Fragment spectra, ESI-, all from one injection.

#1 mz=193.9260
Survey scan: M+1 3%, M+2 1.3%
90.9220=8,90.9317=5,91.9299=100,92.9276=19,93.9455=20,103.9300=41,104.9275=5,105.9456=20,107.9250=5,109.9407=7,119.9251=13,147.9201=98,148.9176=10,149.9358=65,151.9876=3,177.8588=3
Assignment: Reads as inorganic or metal-containing ion. Confidence 0.80. Observed at 3.5 min. Energy setting: 21.5.

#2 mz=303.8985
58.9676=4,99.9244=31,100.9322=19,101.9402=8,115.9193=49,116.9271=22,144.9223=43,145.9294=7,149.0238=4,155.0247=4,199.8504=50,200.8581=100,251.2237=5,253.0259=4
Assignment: Reads as inorganic or metal-containing ion. Confidence 0.80. Observed at 3.6 min. Energy setting: 21.5.

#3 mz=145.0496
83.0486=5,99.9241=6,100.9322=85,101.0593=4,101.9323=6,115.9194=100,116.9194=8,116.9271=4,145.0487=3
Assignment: Reads as inorganic or metal-containing ion. Confidence 0.80. The spectrum may be mixed. Observed at 3.6 min. Energy setting: 21.5.

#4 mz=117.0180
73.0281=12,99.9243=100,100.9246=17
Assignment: Reads as inorganic or metal-containing ion. Confidence 0.80. The spectrum may be mixed. Observed at 3.6 min. Energy setting: 21.5.

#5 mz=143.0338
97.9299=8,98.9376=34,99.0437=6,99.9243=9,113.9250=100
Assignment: Reads as inorganic or metal-containing ion. Confidence 0.80. The spectrum may be mixed. Observed at 3.6 min. Energy setting: 21.5.

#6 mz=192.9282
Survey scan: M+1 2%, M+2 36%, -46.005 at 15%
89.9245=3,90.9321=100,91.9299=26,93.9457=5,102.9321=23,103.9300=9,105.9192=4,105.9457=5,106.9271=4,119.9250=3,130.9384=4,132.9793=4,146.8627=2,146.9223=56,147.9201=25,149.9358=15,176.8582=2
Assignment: Reads as inorganic or metal-containing ion. Confidence 0.80. Observed at 3.6 min. Energy setting: 21.5.

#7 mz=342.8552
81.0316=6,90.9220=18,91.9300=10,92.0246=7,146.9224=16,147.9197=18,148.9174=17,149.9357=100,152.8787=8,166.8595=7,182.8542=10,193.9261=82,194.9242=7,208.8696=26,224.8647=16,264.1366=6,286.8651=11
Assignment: Reads as inorganic or metal-containing ion. Confidence 0.80. Observed at 3.6 min. Energy setting: 21.5.

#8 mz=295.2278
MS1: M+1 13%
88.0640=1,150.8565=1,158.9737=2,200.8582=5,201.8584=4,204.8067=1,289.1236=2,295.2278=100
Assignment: The ion is C18H31O3-. A better scan would help confirm this. Observed at 3.6 min. Energy setting: 21.5.

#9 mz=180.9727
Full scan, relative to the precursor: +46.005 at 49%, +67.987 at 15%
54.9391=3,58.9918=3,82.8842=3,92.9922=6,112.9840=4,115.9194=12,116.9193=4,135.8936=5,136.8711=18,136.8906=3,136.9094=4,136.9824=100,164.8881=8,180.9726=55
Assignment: Reads as inorganic or metal-containing ion. Confidence 0.80. Observed at 3.6 min. Energy setting: 21.5.

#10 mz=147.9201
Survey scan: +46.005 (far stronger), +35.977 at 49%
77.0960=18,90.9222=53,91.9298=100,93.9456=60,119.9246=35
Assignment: Reads as inorganic or metal-containing ion. Confidence 0.80. Observed at 3.6 min. Energy setting: 21.5.

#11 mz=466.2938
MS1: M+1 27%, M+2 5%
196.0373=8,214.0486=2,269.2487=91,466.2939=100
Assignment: Tentatively the lipid LPE 17:0 (C22H46NO7P, [M-H]-). Confidence 0.63. Observed at 3.6 min. Energy setting: 21.5.
Peak formulas, by exact mass: 466.2939 precursor; 269.2487 C17H33O2-; 196.0373 C5H11NO5P-

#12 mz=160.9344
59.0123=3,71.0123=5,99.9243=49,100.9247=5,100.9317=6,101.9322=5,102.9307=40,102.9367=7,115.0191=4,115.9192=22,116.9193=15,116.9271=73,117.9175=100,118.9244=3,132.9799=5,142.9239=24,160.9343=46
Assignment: Reads as inorganic or metal-containing ion. Confidence 0.80. The spectrum may be mixed. Observed at 3.6 min. Energy setting: 21.5.

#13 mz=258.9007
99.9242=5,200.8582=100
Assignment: Reads as inorganic or metal-containing ion. A better scan would help confirm this. Confidence 0.78. Observed at 3.7 min. Energy setting: 21.5.

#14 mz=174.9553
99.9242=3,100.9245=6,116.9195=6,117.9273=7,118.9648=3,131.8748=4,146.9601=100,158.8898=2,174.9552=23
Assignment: Reads as inorganic or metal-containing ion. Confidence 0.80. Observed at 3.7 min. Energy setting: 21.5.

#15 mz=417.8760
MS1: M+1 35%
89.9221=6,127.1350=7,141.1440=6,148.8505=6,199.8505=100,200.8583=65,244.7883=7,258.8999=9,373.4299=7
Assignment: Reads as inorganic or metal-containing ion. Confidence 0.80. Observed at 3.7 min. Energy setting: 21.5.

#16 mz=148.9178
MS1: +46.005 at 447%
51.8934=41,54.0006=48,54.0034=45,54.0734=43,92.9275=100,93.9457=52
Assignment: Reads as inorganic or metal-containing ion. A better scan would help confirm this. Confidence 0.78. Observed at 3.7 min. Energy setting: 21.5.

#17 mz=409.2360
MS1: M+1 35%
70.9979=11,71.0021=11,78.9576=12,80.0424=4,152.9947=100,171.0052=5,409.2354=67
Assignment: The ion is C19H38O7P-. A better scan would help confirm this. Observed at 3.7 min. Energy setting: 21.5.

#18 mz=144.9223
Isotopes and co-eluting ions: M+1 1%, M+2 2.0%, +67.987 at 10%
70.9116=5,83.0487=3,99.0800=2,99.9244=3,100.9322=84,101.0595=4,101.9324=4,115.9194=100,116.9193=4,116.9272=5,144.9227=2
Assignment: Reads as inorganic or metal-containing ion. Confidence 0.80. Observed at 3.7 min. Energy setting: 21.5.

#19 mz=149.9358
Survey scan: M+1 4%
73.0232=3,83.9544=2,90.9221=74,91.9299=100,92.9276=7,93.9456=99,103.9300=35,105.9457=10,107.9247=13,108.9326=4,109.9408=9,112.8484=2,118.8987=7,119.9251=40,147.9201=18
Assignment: Reads as inorganic or metal-containing ion. Confidence 0.80. Observed at 3.7 min. Energy setting: 21.5.

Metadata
Sample origin: Solanum lycopersicum
MS platform: Thermo Q Exactive Plus Orbitrap
Preparation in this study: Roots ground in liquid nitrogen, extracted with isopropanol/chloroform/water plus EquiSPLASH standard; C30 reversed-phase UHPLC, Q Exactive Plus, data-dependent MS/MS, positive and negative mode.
Treatment: control (no waterlogging)
Strain: Moneymaker
Material: roots
Method: C30 reversed phase, negative mode
Extract: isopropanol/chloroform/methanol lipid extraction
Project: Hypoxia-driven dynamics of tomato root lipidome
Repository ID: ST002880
